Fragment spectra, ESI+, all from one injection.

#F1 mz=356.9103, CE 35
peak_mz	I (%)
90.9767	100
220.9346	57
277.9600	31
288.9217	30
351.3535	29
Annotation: Likely inorganic or metal-containing ion. Confidence 0.65. The spectrum may be mixed. Observed at 71 s.

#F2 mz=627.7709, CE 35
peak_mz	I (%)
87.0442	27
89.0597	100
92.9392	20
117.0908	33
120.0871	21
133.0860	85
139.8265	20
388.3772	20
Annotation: Low-mass fragments fit 117.0908 C6H13O2+, 89.0597 C4H9O2+, 87.0442 C4H7O2+. The spectrum may be mixed. Observed at 71 s.

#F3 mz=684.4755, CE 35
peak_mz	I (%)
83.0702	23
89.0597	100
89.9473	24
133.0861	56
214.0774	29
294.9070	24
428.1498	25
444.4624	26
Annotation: Low-mass fragments fit 89.0597 C4H9O2+. Observed at 71 s.

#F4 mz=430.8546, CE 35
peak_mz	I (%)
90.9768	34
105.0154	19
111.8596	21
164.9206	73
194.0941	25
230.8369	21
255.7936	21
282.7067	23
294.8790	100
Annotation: Likely inorganic or metal-containing ion. Confidence 0.80. Observed at 73 s.

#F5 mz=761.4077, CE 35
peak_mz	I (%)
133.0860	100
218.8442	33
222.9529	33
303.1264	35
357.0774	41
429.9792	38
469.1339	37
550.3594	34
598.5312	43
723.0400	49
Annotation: Not annotated. Observed at 74 s.

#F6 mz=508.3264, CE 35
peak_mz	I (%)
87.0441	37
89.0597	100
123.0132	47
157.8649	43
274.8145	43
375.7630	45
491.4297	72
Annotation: Ion formula probably C28H46NO7+. A better scan would help confirm this. Some main peaks are unassigned, so the spectrum may be mixed. The spectrum may be mixed. Observed at 74 s.

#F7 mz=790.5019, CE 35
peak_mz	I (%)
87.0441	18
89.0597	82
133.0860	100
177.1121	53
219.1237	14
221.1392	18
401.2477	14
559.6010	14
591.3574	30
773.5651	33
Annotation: Low-mass fragments fit 89.0597 C4H9O2+, 87.0441 C4H7O2+. Observed at 74 s.

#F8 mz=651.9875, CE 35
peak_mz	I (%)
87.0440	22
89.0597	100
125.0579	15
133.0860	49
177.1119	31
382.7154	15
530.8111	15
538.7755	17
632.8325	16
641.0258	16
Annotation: Low-mass fragments fit 89.0597 C4H9O2+, 87.0440 C4H7O2+. Observed at 75 s.

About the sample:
Source: Homo sapiens
Acquired on: Obitrap ID-X Tribrid
This injection: clinical group: deceased body donor; material: tibial bone; method: reversed-phase C18, positive ESI, lipidomics; decomposition stage: Fresh; time: 2-10 days (fresh, pre-placement)
Dataset: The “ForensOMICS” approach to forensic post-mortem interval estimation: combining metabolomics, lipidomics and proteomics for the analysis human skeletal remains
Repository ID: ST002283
